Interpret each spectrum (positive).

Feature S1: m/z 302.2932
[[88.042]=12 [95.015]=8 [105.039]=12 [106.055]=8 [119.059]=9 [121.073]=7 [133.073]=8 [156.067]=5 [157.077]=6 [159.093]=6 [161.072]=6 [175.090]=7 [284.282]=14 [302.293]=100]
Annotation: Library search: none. No confident formula. Neutral losses: H2O to 284.282. RT 4.7 min.

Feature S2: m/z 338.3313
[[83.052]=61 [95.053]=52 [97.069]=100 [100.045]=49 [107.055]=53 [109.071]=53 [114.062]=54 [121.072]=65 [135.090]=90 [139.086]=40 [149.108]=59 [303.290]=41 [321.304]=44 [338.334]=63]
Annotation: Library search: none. No confident formula. Neutral losses: NH3 to 321.304. RT 8.7 min.

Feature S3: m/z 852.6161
[[71.050]=6(C4H7O+) [85.068]=6 [99.088]=6 [141.137]=8 [184.050]=17 [284.798]=7 [384.367]=5 [425.301]=7 [428.317]=5(C27H42NO3+) [667.602]=100(C45H79O3+) [668.605]=60 [669.608]=15 [687.494]=9(C38H72O8P+) [850.744]=15]
Annotation: Tentative composition C48H87NO9P+. Confidence 0.52. RT 8.9 min.

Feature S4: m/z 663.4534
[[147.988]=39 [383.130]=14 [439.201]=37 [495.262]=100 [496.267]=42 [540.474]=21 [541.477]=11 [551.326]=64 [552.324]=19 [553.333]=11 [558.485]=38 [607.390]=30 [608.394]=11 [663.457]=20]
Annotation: Composition C42H64O4P+; not identified further. A better scan would help confirm this. RT 9.0 min.

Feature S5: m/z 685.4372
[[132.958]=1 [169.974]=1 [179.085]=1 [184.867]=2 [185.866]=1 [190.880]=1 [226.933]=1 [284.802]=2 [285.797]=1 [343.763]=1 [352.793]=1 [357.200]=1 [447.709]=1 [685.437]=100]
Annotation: Composition C42H63NaO4P+; not identified further. This ion alone may not settle the call. RT 9.6 min.

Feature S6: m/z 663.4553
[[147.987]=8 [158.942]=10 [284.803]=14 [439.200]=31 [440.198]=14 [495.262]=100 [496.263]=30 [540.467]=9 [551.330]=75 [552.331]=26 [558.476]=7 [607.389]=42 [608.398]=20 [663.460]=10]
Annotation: Tentative composition C42H64O4P+. The call may need more than this one scan. RT 9.6 min.

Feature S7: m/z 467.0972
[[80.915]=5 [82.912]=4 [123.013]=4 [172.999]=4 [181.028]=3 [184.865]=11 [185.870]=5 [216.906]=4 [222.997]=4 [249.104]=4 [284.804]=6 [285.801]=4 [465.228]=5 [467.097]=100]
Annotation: Likely inorganic or metal-containing ion. A better scan would help confirm this. Confidence 0.78. RT 9.8 min.

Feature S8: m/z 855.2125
[[223.048]=5 [284.998]=4 [299.050]=6 [355.062]=15 [356.061]=9 [357.058]=16(C16H14NaO8+) [358.057]=4 [359.022]=5(C11H12NaO12+) [371.092]=6(C23H15O5+) [372.091]=5 [373.089]=6(C17H18NaO8+) [429.081]=4(C21H17O10+) [431.085]=6 [855.212]=100(C42H40NaO18+ (precursor))]
Annotation: Composition C42H40NaO18+; not identified further. A better scan would help confirm this. Confidence 0.91. RT 10.2 min.

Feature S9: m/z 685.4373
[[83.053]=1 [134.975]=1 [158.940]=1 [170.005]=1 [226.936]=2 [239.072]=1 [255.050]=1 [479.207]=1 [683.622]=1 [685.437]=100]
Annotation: Composition C42H63NaO4P+; not identified further. This ion alone may not settle the call. RT 11.0 min.

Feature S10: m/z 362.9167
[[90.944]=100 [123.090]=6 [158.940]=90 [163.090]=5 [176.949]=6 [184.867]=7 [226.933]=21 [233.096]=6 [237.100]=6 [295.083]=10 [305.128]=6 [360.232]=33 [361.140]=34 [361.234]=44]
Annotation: Likely inorganic or metal-containing ion. Confidence 0.80. RT 11.0 min.

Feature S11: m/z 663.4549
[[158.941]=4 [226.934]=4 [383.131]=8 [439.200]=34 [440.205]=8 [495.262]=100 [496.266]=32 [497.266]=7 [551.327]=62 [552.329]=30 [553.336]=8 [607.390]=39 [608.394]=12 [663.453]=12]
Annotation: Composition C42H64O4P+; not identified further. A better scan would help confirm this. RT 11.0 min.

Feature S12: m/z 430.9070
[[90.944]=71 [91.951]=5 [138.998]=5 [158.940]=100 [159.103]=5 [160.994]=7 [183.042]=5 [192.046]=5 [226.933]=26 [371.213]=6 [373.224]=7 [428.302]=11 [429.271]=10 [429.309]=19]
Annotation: Likely inorganic or metal-containing ion. Confidence 0.80. RT 11.3 min.

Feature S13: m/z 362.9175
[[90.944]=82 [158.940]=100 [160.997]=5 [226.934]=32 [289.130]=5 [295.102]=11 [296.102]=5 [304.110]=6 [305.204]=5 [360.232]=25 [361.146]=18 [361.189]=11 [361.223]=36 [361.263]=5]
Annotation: Likely inorganic or metal-containing ion. Confidence 0.80. RT 11.5 min.

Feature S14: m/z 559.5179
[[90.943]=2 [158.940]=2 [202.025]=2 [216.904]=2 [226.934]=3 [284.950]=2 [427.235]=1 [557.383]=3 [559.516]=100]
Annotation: Likely inorganic or metal-containing ion. Confidence 0.80. RT 11.7 min.

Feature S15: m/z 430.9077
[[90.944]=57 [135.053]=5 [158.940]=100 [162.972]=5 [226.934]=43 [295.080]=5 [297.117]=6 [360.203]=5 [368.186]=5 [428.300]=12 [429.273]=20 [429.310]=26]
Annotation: Likely inorganic or metal-containing ion. Confidence 0.80. RT 12.0 min.

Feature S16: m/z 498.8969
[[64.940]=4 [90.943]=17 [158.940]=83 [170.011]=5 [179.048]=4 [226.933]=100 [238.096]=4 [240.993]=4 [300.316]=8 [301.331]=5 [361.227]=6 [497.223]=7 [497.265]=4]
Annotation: Likely inorganic or metal-containing ion. Confidence 0.80. RT 12.0 min.

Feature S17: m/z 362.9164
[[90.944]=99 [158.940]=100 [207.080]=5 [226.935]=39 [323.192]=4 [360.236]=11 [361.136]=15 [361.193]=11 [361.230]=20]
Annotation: Likely inorganic or metal-containing ion. Confidence 0.80. RT 12.1 min.

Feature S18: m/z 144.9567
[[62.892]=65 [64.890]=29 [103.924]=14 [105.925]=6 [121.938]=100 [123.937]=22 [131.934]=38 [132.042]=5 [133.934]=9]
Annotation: Likely inorganic or metal-containing ion. Confidence 0.80. RT 12.2 min.

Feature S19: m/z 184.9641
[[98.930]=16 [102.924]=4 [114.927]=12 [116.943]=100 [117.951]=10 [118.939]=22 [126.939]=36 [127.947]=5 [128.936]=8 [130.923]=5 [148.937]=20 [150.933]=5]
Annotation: Likely inorganic or metal-containing ion. Confidence 0.80. RT 12.3 min.

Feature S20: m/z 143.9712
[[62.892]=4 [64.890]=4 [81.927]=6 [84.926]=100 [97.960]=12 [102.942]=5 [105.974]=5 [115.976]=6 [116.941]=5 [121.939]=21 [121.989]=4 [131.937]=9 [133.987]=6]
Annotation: Likely inorganic or metal-containing ion. Confidence 0.80. RT 12.4 min.

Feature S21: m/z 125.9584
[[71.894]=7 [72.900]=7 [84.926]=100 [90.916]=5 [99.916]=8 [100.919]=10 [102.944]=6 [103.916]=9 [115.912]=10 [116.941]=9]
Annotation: Likely inorganic or metal-containing ion. Confidence 0.80. RT 12.4 min.

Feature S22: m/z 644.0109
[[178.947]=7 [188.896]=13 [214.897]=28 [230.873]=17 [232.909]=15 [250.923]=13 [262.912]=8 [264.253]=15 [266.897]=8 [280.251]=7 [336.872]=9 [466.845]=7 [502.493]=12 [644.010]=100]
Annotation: Likely inorganic or metal-containing ion. Confidence 0.65. RT 12.4 min.

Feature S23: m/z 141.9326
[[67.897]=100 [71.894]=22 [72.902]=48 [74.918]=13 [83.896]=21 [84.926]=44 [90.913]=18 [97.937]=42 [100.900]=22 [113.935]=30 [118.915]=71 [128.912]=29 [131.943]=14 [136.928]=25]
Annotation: Likely inorganic or metal-containing ion. Confidence 0.80. RT 12.5 min.

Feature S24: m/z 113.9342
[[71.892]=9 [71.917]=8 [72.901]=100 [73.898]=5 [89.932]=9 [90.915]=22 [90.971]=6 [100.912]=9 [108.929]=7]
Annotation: Likely inorganic or metal-containing ion. Confidence 0.80. RT 12.5 min.

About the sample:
Acquired on: maXis
Study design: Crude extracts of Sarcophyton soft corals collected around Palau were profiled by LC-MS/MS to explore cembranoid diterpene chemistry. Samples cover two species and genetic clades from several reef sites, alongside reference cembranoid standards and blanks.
Method: C18 reverse phase, ESI positive, maXis
Run type: blank
Study: Sarcophyton coral samples from Palau
Repository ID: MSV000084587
